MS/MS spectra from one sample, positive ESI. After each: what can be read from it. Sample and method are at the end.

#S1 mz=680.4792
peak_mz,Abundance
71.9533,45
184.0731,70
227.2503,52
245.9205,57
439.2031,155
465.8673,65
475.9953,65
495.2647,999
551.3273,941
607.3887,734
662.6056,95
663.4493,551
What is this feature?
[M+NH4]+ of C42H63O4P, probably Tris(2,4-di-tert-butylphenyl)phosphate, CC(C)(C)c1ccc(OP(=O)(Oc2ccc(C(C)(C)C)cc2C(C)(C)C)Oc2ccc(C(C)(C)C)cc2C(C)(C)C)c(C(C)(C)C)c1. (p = 0.71). Retention 495 s.
Structure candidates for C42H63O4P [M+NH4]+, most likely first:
- Tris(2,4-di-tert-butylphenyl)phosphate, CC(C)(C)c1ccc(OP(=O)(Oc2ccc(C(C)(C)C)cc2C(C)(C)C)Oc2ccc(C(C)(C)C)cc2C(C)(C)C)c(C(C)(C)C)c1, p=0.71
- tris(3,5-ditert-butylphenyl) phosphate, CC(C)(C)c1cc(OP(=O)(Oc2cc(C(C)(C)C)cc(C(C)(C)C)c2)Oc2cc(C(C)(C)C)cc(C(C)(C)C)c2)cc(C(C)(C)C)c1, p=0.04
- something else, p=0.25
Fragment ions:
- 184.0731 C5H15NO4P+
- 439.2031 C26H32O4P+
- 495.2647 C30H40O4P+
- 551.3273 C34H48O4P+
- 607.3887 C38H56O4P+ (C4H11N lost)

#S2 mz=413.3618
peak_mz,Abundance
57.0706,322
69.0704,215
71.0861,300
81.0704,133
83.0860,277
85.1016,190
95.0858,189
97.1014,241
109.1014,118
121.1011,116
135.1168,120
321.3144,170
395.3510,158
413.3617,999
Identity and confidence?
Composition C25H49O4+; not identified further. (p = 1.00). Retention 476 s.
Fragment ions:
- 57.0706 C4H9+
- 69.0704 C5H9+
- 71.0861 C5H11+
- 81.0704 C6H9+
- 83.0860 C6H11+
- 85.1016 C6H13+
- 95.0858 C7H11+
- 97.1014 C7H13+
- 109.1014 C8H13+
- 121.1011 C9H13+
- 135.1168 C10H15+
- 321.3144 C22H41O+ (C3H8O3 lost)
- 395.3510 C25H47O3+ (H2O lost)
- 413.3617 C25H49O4+ (precursor)

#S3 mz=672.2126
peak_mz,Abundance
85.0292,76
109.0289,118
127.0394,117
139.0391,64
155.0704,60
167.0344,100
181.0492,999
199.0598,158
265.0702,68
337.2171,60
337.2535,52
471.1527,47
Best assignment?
Ion C29H38NO17+, likely [M+NH4]+ of C29H34O17; structure open. (p = 0.87). Retention 355 s.
Fragment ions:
- 85.0292 C4H5O2+
- 109.0289 C6H5O2+
- 127.0394 C6H7O3+
- 139.0391 C7H7O3+
- 155.0704 C8H11O3+
- 167.0344 C8H7O4+
- 181.0492 C9H9O4+
- 199.0598 C9H11O5+
- 265.0702 C13H13O6+
- 337.2171 C23H29O2+
- 337.2535 C24H33O+

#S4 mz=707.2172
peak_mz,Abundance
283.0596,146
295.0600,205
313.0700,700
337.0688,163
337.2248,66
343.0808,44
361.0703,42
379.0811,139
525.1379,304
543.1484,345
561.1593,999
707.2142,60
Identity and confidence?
Ion C33H39O17+, likely [M+H]+ of C33H38O17; structure open. (p = 0.87). Retention 358 s.
Fragment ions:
- 283.0596 C16H11O5+
- 295.0600 C17H11O5+
- 313.0700 C17H13O6+
- 343.0808 C18H15O7+
- 361.0703 C21H13O6+
- 379.0811 C21H15O7+
- 525.1379 C27H25O11+
- 543.1484 C27H27O12+
- 561.1593 C27H29O13+
- 707.2142 C33H39O17+ (precursor)

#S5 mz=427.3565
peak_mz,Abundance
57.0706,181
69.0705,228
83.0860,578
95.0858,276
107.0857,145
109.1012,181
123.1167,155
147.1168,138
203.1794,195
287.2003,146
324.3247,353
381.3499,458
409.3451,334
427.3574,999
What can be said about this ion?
Composition C29H47O2+; not identified further. A better scan would help confirm this. (p = 0.97). Retention 443 s.
Fragment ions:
- 57.0706 C4H9+
- 69.0705 C5H9+
- 83.0860 C6H11+
- 95.0858 C7H11+
- 107.0857 C8H11+
- 109.1012 C8H13+
- 123.1167 C9H15+
- 147.1168 C11H15+
- 203.1794 C15H23+
- 287.2003 C19H27O2+
- 409.3451 C29H45O+ (H2O lost)
- 427.3574 C29H47O2+ (precursor)

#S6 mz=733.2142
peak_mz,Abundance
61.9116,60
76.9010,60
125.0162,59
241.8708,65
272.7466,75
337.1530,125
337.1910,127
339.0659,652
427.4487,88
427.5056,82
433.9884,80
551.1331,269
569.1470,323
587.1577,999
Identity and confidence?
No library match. Ranked ion formulas (unconfirmed): C26H41N2O22+, score 0.16. Losses from the precursor: C6H10O4 to 587.1577. Retention 372 s.

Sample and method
Organism or sample type: Oxalis triangularis
Mass spectrometer: Orbitrap Fusion
Run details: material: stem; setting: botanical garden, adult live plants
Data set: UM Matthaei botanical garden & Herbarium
Tags: Plant peptides
